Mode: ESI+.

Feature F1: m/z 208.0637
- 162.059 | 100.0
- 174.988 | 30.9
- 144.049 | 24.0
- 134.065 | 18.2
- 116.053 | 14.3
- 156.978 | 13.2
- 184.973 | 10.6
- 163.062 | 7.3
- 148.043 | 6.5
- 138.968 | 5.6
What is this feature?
Reads as calcium adduct ion (CaC7H15NO2Na+). Estimated probability 0.70. RT 3.2 min.

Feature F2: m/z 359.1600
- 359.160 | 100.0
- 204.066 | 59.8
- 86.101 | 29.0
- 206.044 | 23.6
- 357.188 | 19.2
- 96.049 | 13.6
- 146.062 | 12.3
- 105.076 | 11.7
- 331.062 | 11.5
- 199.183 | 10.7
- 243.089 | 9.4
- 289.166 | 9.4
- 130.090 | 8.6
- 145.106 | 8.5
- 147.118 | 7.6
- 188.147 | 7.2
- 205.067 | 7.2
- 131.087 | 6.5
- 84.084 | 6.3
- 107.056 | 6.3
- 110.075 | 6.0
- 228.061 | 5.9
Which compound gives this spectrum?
No confident formula. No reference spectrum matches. RT 3.8 min.

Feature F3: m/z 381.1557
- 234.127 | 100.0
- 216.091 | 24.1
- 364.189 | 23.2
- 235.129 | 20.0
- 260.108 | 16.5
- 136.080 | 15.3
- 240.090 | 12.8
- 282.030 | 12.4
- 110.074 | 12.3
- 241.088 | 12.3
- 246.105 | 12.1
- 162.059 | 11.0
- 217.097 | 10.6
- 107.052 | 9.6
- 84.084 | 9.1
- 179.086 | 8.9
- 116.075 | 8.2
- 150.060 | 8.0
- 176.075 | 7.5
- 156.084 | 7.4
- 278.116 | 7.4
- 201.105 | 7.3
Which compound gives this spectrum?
No confident formula. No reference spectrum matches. RT 2.9 min.

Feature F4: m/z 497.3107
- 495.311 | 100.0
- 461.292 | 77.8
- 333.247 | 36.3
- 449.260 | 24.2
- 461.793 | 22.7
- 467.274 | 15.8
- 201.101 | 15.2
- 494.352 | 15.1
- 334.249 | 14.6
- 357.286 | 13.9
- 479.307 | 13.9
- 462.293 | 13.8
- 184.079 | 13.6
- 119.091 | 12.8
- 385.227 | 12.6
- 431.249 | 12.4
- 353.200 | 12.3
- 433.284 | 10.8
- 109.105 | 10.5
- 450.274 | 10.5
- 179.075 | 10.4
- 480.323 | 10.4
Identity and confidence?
Precursor loses 2 H2O to 461.292. No confident formula. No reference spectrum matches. RT 6.4 min.

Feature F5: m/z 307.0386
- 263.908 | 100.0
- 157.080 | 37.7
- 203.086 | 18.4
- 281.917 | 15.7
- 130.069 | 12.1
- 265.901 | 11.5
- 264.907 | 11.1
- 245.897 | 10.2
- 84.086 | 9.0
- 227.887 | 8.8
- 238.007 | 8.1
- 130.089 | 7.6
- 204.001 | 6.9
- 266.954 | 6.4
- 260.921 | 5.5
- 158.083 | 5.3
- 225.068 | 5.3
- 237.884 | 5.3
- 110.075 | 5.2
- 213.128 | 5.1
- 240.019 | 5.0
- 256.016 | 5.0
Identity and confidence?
Composition C11H12N2NaO5S+; not identified further. Another ion of the same compound would help confirm this. Some main peaks are unassigned, so the spectrum may be mixed. RT 1.2 min.

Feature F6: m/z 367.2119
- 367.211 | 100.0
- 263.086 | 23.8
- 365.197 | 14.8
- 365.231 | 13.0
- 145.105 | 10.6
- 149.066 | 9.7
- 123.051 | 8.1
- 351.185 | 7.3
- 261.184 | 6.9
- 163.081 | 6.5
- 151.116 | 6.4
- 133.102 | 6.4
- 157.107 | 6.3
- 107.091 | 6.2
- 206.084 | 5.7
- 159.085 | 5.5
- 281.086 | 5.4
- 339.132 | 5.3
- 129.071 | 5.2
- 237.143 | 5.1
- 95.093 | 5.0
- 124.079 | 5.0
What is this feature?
No confident formula. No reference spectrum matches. RT 4.6 min.

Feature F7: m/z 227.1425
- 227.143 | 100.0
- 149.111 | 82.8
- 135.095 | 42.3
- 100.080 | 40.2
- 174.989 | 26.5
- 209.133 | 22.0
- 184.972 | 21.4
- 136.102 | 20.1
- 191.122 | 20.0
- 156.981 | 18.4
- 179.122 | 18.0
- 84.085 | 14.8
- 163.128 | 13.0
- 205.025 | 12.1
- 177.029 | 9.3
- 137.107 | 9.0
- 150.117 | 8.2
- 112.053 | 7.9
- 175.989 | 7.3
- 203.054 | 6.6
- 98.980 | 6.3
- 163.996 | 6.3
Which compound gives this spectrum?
Precursor loses H2O to 209.133, 2 H2O to 191.122, CH2O2 + H2O to 163.128. No confident formula. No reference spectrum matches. RT 0.5 min.

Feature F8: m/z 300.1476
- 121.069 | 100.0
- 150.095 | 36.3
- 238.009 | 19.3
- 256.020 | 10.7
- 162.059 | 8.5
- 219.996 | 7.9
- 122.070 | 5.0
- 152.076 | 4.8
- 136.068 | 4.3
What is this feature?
Tentative composition C14H22NO6+. This scan alone may not settle the call. Some main peaks are unassigned, so the spectrum may be mixed. RT 0.7 min.

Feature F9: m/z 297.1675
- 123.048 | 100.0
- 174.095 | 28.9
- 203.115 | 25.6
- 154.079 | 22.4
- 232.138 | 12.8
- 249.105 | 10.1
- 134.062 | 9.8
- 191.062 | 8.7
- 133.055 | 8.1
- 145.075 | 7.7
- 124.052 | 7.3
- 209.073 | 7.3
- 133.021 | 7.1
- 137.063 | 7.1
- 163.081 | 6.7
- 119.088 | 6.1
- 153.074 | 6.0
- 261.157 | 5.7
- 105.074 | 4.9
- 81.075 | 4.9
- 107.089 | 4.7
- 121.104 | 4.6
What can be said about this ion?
Tentative composition C14H26NaO5+. The call may need more than this one scan. Some main peaks are unassigned, so the spectrum may be mixed. RT 5.5 min.

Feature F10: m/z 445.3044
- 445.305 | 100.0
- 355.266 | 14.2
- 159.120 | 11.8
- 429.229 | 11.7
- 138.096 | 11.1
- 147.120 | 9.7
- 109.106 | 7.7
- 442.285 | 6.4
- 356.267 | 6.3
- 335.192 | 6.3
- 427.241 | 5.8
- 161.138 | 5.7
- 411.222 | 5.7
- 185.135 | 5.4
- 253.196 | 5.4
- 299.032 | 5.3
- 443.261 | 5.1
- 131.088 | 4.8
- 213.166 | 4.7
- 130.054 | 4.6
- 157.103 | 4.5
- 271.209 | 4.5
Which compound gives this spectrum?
Tentative composition C24H42N2NaO4+. Another ion of the same compound would help confirm this. RT 5.4 min.

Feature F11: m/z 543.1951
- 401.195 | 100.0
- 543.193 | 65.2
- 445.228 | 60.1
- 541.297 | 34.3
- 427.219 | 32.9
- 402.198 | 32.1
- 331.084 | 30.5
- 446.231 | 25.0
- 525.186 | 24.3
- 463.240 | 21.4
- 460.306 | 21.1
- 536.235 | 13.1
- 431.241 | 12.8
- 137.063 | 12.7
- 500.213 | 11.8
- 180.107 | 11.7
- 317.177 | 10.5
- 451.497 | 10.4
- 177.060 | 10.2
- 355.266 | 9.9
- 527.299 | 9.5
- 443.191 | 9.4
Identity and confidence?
Precursor loses H2O to 525.186, SO3 to 463.240. No confident formula. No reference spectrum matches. RT 4.7 min.

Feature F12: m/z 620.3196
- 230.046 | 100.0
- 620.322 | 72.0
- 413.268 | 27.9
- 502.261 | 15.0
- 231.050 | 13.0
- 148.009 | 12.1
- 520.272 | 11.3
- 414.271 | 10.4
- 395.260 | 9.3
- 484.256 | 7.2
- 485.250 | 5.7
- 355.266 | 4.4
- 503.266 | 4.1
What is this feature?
Candidate ion formulas, none certain: C29H51NO11P+ (score 0.09, explains 94%). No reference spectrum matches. RT 6.0 min.

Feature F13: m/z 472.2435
- 345.146 | 100.0 [C18H21N2O5+]
- 351.187 | 29.8
- 347.163 | 26.3
- 369.199 | 23.8
- 287.139 | 22.8 [C16H19N2O3+]
- 346.149 | 20.6
- 472.243 | 19.4 [precursor]
- 367.182 | 15.1
- 451.169 | 10.7
- 349.172 | 9.9
- 131.075 | 9.6
- 144.106 | 9.2
- 180.105 | 8.9 [C10H14NO2+]
- 229.079 | 8.9 [C16H9N2+]
- 247.086 | 8.8 [C16H11N2O+]
- 470.321 | 8.5
- 269.111 | 8.3
- 285.104 | 7.4
- 149.102 | 7.3
- 159.121 | 7.3
- 406.301 | 7.3
- 288.143 | 7.2
What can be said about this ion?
Tentative composition C25H34N3O6+. This scan alone may not settle the call. Estimated probability 0.70. RT 4.6 min.

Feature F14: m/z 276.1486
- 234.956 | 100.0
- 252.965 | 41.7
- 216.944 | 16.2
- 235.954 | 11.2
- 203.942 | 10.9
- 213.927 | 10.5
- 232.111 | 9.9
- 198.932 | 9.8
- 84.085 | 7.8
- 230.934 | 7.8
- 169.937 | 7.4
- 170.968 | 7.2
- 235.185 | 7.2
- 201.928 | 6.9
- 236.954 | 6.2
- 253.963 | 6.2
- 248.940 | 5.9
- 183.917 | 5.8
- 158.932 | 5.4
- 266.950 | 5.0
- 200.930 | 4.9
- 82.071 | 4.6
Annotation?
Reads as inorganic or metal-containing ion. Estimated probability 0.80. RT 0.9 min.

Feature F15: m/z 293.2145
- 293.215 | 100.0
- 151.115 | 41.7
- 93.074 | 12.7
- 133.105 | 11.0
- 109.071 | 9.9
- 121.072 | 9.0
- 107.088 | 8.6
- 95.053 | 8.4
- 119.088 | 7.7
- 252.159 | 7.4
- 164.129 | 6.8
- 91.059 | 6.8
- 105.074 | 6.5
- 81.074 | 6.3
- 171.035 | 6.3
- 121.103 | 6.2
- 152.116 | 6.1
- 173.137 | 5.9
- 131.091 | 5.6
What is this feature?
Tentative composition C18H29O3+. This scan alone may not settle the call. RT 6.4 min.

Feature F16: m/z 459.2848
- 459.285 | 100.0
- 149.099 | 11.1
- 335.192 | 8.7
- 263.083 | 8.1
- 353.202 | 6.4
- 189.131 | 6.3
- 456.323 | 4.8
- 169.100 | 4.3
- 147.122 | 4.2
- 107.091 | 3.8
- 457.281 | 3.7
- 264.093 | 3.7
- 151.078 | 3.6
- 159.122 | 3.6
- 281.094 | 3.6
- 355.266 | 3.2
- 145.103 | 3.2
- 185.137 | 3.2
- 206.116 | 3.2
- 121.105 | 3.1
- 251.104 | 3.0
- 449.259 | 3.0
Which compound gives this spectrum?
No confident formula. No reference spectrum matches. RT 5.5 min.

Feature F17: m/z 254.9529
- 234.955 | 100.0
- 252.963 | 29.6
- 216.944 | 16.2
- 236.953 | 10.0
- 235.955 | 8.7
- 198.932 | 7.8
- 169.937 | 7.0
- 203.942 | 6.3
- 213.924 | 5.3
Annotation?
Reads as inorganic or metal-containing ion. Estimated probability 0.80. RT 1.0 min.

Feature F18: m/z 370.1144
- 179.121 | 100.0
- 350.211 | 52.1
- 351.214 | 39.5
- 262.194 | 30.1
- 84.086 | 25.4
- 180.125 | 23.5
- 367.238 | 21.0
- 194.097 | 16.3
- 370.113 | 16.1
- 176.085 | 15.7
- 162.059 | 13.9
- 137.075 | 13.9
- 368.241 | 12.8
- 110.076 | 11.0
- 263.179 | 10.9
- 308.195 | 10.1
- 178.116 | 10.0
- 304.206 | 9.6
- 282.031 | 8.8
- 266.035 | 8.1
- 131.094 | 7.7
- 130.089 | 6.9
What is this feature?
No confident formula. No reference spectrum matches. RT 3.0 min.

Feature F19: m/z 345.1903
- 345.192 | 100.0 [precursor]
- 273.171 | 89.3
- 180.106 | 18.2
- 147.119 | 14.9 [C11H15+]
- 256.055 | 10.6
- 95.090 | 9.6
- 131.089 | 9.4
- 119.090 | 8.4
- 173.137 | 7.7
- 343.089 | 7.5
- 253.198 | 7.2
- 255.113 | 7.2
- 157.103 | 7.0 [C12H13+]
- 241.099 | 6.9
- 274.178 | 6.9
- 159.123 | 6.3
- 283.117 | 6.3
- 121.104 | 5.9
- 190.058 | 5.8
- 215.155 | 5.8
- 108.090 | 5.7
- 301.157 | 5.5
Which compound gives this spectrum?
Likely formula C15H30O7 ([M+Na]+, ion C15H30NaO7+). This scan alone may not settle the call. Estimated probability 0.84. RT 4.6 min.
Ranked candidates for C15H30O7 [M+Na]+: 18% CC(O)COC(C)COC(C)COC(C)COCCC(=O)O; 10% CC(O)COC(C)COC(C)COC(C)COC(C)C(=O)O (in silico); 6% CCCCOCCOCCOCCOCCOCCC(=O)O; 66% none of these

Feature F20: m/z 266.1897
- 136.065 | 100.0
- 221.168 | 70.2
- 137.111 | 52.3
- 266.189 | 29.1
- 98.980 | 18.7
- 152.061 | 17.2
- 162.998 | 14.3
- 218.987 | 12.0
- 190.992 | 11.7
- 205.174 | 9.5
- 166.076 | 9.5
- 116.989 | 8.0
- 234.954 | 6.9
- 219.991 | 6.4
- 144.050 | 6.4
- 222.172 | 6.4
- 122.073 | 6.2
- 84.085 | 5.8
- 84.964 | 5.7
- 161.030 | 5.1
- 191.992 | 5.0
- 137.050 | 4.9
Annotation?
Precursor loses CH3NO to 221.168. Candidate ion formulas, none certain: C12H29NO3P+ (score 0.33, explains 54%). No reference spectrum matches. RT 0.5 min.

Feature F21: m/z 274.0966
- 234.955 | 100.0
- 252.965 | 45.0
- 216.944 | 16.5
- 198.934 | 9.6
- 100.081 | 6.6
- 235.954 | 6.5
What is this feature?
Reads as inorganic or metal-containing ion. Estimated probability 0.80. RT 1.7 min.

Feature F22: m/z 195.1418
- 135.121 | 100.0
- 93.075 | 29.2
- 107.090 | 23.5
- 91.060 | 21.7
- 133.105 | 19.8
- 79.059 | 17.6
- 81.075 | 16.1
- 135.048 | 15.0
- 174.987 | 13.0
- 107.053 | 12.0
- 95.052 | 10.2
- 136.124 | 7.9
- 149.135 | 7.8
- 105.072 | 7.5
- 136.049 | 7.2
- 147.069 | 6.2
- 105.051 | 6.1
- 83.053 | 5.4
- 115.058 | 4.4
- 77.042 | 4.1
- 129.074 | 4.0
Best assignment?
Precursor loses C2H4O2 to 135.121. No confident formula. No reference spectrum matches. RT 3.3 min.

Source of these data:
Organism: Mus musculus
MS platform: impact
Study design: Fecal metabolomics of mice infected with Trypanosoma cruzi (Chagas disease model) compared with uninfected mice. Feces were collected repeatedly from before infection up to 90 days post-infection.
Sample: treatment: Trypanosoma cruzi infection (CL+Luc); latitude and longitude as deposited: 32.84 N, 117.26 W; method: LC-MS C18 positive ESI, maXis Impact; time: day 49 post-infection; material: feces; health: Chagas disease (infected); infection phase: post; extract: 50% methanol
